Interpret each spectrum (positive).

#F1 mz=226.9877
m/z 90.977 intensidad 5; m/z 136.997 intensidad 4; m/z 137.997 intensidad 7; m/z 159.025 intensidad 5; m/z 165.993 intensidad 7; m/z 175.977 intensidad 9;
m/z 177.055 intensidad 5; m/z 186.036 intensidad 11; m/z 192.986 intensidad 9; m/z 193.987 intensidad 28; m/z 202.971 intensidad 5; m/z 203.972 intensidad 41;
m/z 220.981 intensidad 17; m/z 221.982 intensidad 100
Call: Probably not a sample metabolite as such: iron adduct ion, FeC7H9NO4+. (p = 0.72). Retention 33 s.

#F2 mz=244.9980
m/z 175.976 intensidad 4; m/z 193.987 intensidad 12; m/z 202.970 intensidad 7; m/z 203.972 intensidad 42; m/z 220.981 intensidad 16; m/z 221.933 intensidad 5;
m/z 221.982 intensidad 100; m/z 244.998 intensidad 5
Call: Reads as inorganic or metal-containing ion. (p = 0.80). Retention 33 s.

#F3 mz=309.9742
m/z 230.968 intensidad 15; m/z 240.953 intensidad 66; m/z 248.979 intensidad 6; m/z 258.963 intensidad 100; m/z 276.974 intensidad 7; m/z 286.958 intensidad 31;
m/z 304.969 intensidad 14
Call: Reads as inorganic or metal-containing ion. (p = 0.80). Retention 33 s.

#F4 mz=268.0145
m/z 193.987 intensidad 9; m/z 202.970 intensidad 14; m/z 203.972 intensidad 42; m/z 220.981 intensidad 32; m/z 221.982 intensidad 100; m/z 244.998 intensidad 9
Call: Reads as inorganic or metal-containing ion. (p = 0.80). Retention 33 s.

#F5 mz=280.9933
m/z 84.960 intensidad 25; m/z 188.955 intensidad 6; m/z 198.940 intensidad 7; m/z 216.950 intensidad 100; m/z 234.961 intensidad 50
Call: Reads as inorganic or metal-containing ion. (p = 0.80). Retention 34 s.

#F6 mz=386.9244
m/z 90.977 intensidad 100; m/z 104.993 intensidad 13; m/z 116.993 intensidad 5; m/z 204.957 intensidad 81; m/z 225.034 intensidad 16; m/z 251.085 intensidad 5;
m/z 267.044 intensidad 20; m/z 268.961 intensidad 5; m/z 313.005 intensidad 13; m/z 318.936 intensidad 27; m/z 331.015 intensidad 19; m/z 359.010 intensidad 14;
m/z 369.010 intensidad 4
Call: Reads as inorganic or metal-containing ion. (p = 0.80). Retention 34 s.

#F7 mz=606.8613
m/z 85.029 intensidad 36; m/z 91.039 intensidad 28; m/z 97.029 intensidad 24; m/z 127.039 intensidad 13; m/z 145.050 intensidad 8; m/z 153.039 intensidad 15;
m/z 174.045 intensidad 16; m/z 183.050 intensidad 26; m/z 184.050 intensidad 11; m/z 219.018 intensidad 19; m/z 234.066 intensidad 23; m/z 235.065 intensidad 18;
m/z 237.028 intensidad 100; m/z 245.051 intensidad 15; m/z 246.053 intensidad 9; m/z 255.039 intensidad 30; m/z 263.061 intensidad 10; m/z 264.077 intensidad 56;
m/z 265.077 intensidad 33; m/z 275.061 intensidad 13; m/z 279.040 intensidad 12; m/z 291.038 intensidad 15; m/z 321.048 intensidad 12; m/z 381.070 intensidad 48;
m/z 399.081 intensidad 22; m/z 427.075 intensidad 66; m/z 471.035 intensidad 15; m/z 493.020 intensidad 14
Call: Reads as inorganic or metal-containing ion. This scan alone may not settle the call. (p = 0.72). Retention 35 s.

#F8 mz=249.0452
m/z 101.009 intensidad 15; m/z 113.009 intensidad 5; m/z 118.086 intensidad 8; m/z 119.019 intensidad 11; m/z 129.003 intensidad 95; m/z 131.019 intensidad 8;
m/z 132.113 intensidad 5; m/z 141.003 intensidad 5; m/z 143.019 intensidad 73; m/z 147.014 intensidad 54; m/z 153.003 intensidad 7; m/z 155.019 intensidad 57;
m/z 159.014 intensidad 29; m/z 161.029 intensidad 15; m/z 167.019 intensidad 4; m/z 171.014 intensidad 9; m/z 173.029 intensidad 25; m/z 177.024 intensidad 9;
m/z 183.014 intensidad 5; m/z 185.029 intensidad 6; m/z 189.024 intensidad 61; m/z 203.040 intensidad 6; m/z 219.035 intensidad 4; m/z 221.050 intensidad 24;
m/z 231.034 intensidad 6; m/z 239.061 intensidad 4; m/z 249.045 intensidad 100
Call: Losses from the precursor: CO to 221.050, C2H4O2 to 189.024. Retention 36 s.

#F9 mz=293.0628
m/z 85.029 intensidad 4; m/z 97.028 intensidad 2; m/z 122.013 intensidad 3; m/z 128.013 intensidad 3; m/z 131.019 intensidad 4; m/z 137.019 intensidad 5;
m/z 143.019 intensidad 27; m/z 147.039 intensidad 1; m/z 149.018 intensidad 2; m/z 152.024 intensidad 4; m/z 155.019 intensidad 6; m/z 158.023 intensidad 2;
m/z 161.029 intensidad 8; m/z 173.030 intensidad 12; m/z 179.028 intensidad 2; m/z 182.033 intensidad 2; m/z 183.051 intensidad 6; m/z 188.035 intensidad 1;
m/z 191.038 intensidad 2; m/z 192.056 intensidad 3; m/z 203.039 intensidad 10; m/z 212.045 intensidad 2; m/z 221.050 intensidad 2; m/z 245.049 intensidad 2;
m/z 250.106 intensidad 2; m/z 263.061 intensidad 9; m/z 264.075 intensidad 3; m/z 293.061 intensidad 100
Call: Ranked ion formulas (unconfirmed): C7H18O10P+, score 0.39. Small ions: 97.028 C5H5O2+, 85.029 C4H5O2+. Retention 37 s.

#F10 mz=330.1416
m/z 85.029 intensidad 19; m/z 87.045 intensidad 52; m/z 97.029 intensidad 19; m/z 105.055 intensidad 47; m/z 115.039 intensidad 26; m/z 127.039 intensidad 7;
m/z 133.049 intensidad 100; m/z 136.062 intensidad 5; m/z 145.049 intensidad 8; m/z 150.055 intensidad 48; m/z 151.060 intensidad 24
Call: Small ions: 136.062 C5H6N5+, 133.049 C5H9O4+, 127.039 C6H7O3+, 115.039 C5H7O3+, 105.055 C4H9O3+, 97.029 C5H5O2+, 87.045 C4H7O2+, 85.029 C4H5O2+. Retention 38 s.

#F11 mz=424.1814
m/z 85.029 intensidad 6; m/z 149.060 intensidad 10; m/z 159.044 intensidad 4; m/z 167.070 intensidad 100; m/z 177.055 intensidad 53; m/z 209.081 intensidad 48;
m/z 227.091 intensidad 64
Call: [M+NH4]+ of C17H26O11; a weak lead is COc1cc(C(O)C(CO)OC2OC(CO)C(O)C(O)C2O)cc(OC)c1O or something close to it. (p = 0.51). Retention 40 s.
Ranked candidates for C17H26O11 [M+NH4]+: COc1cc(C(O)C(O)CO)cc(OC)c1OC1OC(CO)C(O)C(O)C1O, p=0.15; COc1cc(C(O)C(CO)OC2OC(CO)C(O)C(O)C2O)cc(OC)c1O, p=0.13; COc1cc(C(OC2OC(CO)C(O)C(O)C2O)C(O)CO)cc(OC)c1O, p=0.12; COc1cc(C(O)C(O)COC2OC(CO)C(O)C(O)C2O)cc(OC)c1O, p=0.03; other, p=0.57
Peak assignments: 85.029: C4H5O2+; 149.060: C9H9O2+; 159.044: C10H7O2+; 167.070: C9H11O3+; 177.055: C10H9O3+; 209.081: C11H13O4+; 227.091: C11H15O5+

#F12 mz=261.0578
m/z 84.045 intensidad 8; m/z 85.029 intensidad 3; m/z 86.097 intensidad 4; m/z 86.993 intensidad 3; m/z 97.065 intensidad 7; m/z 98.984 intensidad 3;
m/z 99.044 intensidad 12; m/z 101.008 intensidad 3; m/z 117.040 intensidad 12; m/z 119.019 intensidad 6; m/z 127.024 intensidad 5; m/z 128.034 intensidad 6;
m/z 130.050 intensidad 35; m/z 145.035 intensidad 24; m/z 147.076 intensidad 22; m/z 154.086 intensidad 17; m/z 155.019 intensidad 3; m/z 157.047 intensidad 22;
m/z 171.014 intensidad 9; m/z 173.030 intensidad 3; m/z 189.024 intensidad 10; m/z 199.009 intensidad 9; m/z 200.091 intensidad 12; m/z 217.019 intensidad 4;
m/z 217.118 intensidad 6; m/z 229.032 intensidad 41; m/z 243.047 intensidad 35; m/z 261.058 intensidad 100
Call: The ion is C8H14NaO8+. This scan alone may not settle the call. Retention 40 s.

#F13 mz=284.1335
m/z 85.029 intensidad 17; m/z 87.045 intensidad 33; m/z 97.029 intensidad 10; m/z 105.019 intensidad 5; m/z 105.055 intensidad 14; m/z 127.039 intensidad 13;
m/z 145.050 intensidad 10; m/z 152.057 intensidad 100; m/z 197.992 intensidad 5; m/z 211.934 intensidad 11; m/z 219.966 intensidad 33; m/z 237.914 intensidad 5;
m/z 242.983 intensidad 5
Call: The ion is C10H22NO8+. This scan alone may not settle the call. Retention 42 s.

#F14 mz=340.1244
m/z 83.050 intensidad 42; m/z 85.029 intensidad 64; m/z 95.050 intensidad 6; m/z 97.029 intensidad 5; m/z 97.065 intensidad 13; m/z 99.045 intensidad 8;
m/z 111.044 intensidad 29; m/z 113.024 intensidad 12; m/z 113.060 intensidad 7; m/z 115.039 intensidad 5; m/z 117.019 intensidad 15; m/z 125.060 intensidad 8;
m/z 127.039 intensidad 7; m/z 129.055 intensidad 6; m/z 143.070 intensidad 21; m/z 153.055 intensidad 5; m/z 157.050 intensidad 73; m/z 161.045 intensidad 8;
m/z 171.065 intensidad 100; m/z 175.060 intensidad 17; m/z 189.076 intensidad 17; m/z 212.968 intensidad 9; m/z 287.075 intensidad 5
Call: Ion C12H22NO10+, likely [M+NH4]+ of C12H18O10; structure open. (p = 0.75). Retention 42 s.
Ranked candidates for C12H18O10 [M+NH4]+: Lepidimoic acid, CC1OC(O)C(OC2OC(C(=O)O)=CC(O)C2O)C(O)C1O, p=0.17; CC(O)C(O)C(O)C(C=O)OC1OC(C(=O)O)=CC(O)C1O, p=0.03; other, p=0.80
Peak assignments: 83.050: C5H7O+; 85.029: C4H5O2+; 95.050: C6H7O+; 97.029: C5H5O2+; 97.065: C6H9O+; 99.045: C5H7O2+; 111.044: C6H7O2+; 113.024: C5H5O3+; 113.060: C6H9O2+; 115.039: C5H7O3+; 117.019: C4H5O4+; 125.060: C7H9O2+; 127.039: C6H7O3+; 129.055: C6H9O3+; 143.070: C7H11O3+; 153.055: C8H9O3+; 157.050: C7H9O4+; 161.045: C6H9O5+; 171.065: C8H11O4+; 175.060: C7H11O5+; 189.076: C8H13O5+; 287.075: C12H15O8+ (2 H2O + NH3 lost)

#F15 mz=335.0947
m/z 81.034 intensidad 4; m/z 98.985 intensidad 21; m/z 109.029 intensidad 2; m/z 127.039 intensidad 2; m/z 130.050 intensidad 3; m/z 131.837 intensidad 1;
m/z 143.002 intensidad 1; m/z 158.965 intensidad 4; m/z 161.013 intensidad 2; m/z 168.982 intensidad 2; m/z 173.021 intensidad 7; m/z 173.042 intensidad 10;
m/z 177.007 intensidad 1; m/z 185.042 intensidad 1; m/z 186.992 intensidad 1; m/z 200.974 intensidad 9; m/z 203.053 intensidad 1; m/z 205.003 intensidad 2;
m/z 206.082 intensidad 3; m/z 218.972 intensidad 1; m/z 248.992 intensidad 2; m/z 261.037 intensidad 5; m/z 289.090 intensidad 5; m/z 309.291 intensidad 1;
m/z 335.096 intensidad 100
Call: Ion C11H20NaO10+, likely [M+Na]+ of C11H20O10; structure open. This ion alone may not settle the call. (p = 0.73). Retention 43 s.
Peak assignments: 81.034: C5H5O+; 109.029: C6H5O2+; 127.039: C6H7O3+; 173.042: C5H10NaO5+; 185.042: C6H10NaO5+; 203.053: C6H12NaO6+; 289.090: C10H18NaO8+ (CH2O2 lost); 335.096: precursor

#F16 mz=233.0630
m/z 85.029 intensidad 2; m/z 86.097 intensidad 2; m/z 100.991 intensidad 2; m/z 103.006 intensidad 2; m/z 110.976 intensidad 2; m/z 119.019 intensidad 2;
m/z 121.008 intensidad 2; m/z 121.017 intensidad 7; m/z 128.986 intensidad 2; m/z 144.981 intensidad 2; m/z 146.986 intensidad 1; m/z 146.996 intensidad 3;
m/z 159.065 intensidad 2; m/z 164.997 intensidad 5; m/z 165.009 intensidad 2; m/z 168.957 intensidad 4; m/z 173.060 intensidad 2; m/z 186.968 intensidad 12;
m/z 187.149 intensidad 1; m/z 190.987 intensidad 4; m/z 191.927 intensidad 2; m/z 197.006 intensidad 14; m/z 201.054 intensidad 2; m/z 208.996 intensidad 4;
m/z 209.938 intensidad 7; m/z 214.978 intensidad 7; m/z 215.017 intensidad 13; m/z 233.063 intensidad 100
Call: Unknown. Retention 44 s.

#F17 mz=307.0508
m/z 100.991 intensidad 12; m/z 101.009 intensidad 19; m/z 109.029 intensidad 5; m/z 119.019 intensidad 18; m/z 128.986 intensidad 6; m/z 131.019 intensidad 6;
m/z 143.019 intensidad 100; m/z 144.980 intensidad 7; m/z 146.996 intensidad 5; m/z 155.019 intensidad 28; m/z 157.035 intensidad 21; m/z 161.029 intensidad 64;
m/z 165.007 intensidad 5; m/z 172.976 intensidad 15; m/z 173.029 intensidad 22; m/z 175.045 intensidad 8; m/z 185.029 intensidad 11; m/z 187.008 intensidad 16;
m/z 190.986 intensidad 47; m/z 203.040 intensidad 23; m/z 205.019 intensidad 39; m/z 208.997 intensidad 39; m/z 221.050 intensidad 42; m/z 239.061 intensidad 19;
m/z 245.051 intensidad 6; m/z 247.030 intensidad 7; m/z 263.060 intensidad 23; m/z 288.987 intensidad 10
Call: Losses from the precursor: CO2 to 263.060, C3H2O3 to 221.050. Retention 45 s.

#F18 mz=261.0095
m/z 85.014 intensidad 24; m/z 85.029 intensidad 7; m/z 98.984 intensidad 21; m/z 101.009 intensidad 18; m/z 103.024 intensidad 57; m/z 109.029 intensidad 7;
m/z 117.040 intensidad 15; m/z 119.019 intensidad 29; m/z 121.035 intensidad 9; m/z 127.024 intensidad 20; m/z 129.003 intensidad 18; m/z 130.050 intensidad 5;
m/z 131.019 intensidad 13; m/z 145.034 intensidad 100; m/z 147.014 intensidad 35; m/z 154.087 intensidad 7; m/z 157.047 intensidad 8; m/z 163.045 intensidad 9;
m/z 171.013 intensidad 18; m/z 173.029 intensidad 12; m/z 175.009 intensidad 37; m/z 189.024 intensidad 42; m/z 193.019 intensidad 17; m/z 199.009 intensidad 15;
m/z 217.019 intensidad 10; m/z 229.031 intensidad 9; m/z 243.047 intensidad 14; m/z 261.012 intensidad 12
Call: Best ion formula, uncertain: C6H13O7S2+. This ion alone may not settle the call. Retention 45 s.

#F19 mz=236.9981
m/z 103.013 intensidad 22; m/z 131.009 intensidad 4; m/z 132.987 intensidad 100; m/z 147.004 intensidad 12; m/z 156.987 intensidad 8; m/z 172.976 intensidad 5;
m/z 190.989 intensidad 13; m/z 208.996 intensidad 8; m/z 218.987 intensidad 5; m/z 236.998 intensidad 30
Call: Reads as inorganic or metal-containing ion. (p = 0.80). Retention 45 s.

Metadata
Organism or sample type: Stachytarpheta cayennensis
MS platform: Q Exactive
Method: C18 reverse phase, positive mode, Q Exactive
Extract: methanol-water (4:1)
Latitude and longitude as deposited: 21.63 N, 158.04 W
Material: plant
Study: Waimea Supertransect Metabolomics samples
